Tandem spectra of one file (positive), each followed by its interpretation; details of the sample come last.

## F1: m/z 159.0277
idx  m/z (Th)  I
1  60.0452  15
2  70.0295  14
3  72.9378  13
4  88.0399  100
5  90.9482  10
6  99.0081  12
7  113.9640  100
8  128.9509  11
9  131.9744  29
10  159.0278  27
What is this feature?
Tentative composition C5H4N4NaO+. Another ion of the same compound would help confirm this. Some main peaks are unassigned, so the spectrum may be mixed. It comes off at 0.3 min.

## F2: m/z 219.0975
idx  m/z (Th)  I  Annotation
1  74.0607  24  C3H8NO+ (loss of C5H7NO4)
2  84.0450  55  C4H6NO+ (loss of C4H9NO4)
3  97.0653  69  C6H9O+ (loss of C2H6N2O4)
4  102.0553  14  C4H8NO2+ (loss of C4H7NO3)
5  104.9927  18
6  115.0757  36  C6H11O2+ (loss of C2H4N2O3)
7  130.0500  100  C5H8NO3+ (loss of C3H7NO2)
8  156.0477  13
9  175.1075  19  C7H15N2O3+ (loss of CO2)
10  184.0607  27  C8H10NO4+ (loss of H2O + NH3)
Annotation?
C8H15N2O5+; most likely C8H14N2O5 as [M+H]+. No structure assigned. Likely class: Carboxylic acids and derivatives. Confidence 0.90. It comes off at 0.3 min.
Structure candidates for C8H14N2O5 [M+H]+, most likely first: N-lactoylglutamine, CC(O)C(=O)NC(CCC(N)=O)C(=O)O 0.16; CC(NC(=O)CCC(N)C(=O)O)C(=O)O 0.07; Alanine glutamate, CC(N)C(=O)NC(CCC(=O)O)C(=O)O 0.04; other 0.73

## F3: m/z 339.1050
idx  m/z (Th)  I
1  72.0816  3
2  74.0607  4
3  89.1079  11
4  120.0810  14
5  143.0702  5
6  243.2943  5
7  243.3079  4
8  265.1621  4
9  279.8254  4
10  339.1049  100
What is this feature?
By mass alone: 143.0702 C7H11O3+, 120.0810 C8H10N+, 89.1079 C4H13N2+, 74.0607 C3H8NO+. Commonly read as 120.0810 (phenylalanine immonium), though other structures fit. It comes off at 0.6 min.

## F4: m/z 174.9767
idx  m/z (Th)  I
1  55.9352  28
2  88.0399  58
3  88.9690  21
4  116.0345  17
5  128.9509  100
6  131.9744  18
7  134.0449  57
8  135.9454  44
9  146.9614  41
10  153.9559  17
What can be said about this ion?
Reads as inorganic or metal-containing ion. Confidence 0.80. It comes off at 0.8 min.

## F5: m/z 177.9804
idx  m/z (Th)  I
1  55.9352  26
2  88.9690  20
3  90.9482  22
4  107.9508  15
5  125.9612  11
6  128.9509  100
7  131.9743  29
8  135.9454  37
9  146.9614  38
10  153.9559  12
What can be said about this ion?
Reads as inorganic or metal-containing ion. Confidence 0.80. It comes off at 1.8 min.

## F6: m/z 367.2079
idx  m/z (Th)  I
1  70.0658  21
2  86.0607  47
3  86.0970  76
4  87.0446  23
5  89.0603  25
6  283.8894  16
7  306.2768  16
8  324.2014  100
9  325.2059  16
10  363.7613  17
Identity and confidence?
By mass alone: 89.0603 C4H9O2+, 87.0446 C4H7O2+, 86.0970 C5H12N+, 86.0607 C4H8NO+, 70.0658 C4H8N+. Commonly read as 89.0603 (polyethylene glycol unit), 86.0970 (leucine or isoleucine immonium), 70.0658 (proline immonium), though other structures fit. It comes off at 2.1 min.

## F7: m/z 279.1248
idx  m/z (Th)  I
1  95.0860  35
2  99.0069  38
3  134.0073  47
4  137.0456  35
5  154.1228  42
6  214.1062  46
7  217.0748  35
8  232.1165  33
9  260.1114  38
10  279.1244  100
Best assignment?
By mass alone: 95.0860 C7H11+. It comes off at 2.7 min.

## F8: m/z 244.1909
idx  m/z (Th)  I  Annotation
1  71.0498  26  C4H7O+ (loss of C9H19NO2)
2  81.0706  33  C6H9+ (loss of C7H17NO3)
3  99.0809  30  C6H11O+ (loss of C7H15NO2)
4  109.0652  78  C7H9O+ (loss of C6H17NO2)
5  123.0807  26  C8H11O+ (loss of C5H15NO2)
6  135.0806  27
7  169.0860  100
8  183.1017  25
9  193.1225  39
10  198.1853  81  C12H24NO+ (loss of CH2O2)
What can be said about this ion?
Ion formula C13H26NO3+; adduct and structure open. Confidence 0.99. It comes off at 3.0 min.

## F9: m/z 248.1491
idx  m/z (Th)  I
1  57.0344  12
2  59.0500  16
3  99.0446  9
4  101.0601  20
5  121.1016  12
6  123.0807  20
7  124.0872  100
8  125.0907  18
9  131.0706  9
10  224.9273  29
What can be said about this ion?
Tentative composition C11H22NO5+. This spectrum alone may not be enough to confirm it. It comes off at 3.6 min.

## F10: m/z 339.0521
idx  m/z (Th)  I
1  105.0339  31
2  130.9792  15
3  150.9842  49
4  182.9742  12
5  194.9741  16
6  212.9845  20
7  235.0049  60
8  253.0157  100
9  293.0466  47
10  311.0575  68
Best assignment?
Reads as iron adduct ion (FeC14H19O6+). Confidence 0.56. It comes off at 3.9 min.

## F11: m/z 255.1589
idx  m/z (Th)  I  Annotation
1  55.0551  14  C4H7+
2  57.0707  15  C4H9+ (loss of C10H14O4)
3  69.0706  16  C5H9+ (loss of C9H14O4)
4  89.0602  15
5  95.0860  16  C7H11+ (loss of C7H12O4)
6  109.1016  21  C8H13+ (loss of C6H10O4)
7  137.0962  11  C9H13O+ (loss of C5H10O3)
8  149.1325  17  C11H17+ (loss of C3H6O4)
9  195.1380  100  C12H19O2+ (loss of C2H4O2)
10  196.1411  13
Best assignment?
C14H23O4+; most likely C14H22O4 as [M+H]+. No structure assigned. Confidence 0.84. It comes off at 4.2 min.

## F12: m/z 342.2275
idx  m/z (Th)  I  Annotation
1  80.9486  13
2  95.0862  24  C7H11+
3  105.0340  10  C7H5O+
4  107.0859  11  C8H11+
5  109.1017  22  C8H13+
6  119.0860  11  C9H11+
7  125.0964  11  C8H13O+
8  163.0757  20  C10H11O2+ (loss of C8H21NO3)
9  240.2322  100  C15H30NO+ (loss of C3H2O4)
10  289.1801  29  C18H25O3+ (loss of 2 H2O + NH3)
What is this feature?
Tentative composition C18H32NO5+. Confidence 0.81. It comes off at 4.3 min.

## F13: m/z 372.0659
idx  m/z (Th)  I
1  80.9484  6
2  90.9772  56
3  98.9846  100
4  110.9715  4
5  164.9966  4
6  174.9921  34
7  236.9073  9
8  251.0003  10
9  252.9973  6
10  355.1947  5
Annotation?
Reads as inorganic or metal-containing ion. A better scan would help confirm this. Confidence 0.78. It comes off at 4.6 min.

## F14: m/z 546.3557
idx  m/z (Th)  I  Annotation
1  60.0816  7  C3H10N+
2  80.0552  5
3  86.0970  25  C5H12N+
4  89.0603  7
5  104.1074  85  C5H14NO+
6  105.1107  6
7  120.9665  6
8  125.0001  6  C2H6O4P+
9  184.0735  100  C5H15NO4P+
10  207.9984  14
Best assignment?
C28H53NO7P+; most likely C28H52NO7P as [M+H]+. No structure assigned. Likely class: Glycerophospholipids. Confidence 0.72. It comes off at 5.3 min.

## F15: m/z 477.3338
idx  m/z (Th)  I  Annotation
1  57.0707  16  C4H9+
2  71.0862  18  C5H11+
3  83.0861  17  C6H11+
4  91.8868  14
5  95.0860  23  C7H11+
6  97.1016  17  C7H13+
7  189.0913  17  C12H13O2+
8  401.3412  23
9  425.3411  44
10  443.3517  100
Which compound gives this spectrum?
Ion formula C30H46NaO3+; adduct and structure open. Another ion of the same compound would help confirm this. Confidence 0.92. It comes off at 6.7 min.

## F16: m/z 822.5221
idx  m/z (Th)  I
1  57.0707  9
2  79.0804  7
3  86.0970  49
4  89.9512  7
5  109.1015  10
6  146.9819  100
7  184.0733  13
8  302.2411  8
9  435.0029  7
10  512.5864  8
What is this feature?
By mass alone: 109.1015 C8H13+, 86.0970 C5H12N+. It comes off at 6.8 min.

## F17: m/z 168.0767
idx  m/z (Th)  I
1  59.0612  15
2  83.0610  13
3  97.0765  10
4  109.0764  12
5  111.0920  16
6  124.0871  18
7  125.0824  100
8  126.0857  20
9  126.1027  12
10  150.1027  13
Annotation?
Tentative composition C7H10N3O2+. Some main peaks are unassigned, so the spectrum may be mixed. It comes off at 8.1 min.

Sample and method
Organism or sample type: Homo sapiens
Instrument: Q Exactive
Study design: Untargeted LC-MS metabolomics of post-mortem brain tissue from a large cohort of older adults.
Run details: material: brain tissue
Data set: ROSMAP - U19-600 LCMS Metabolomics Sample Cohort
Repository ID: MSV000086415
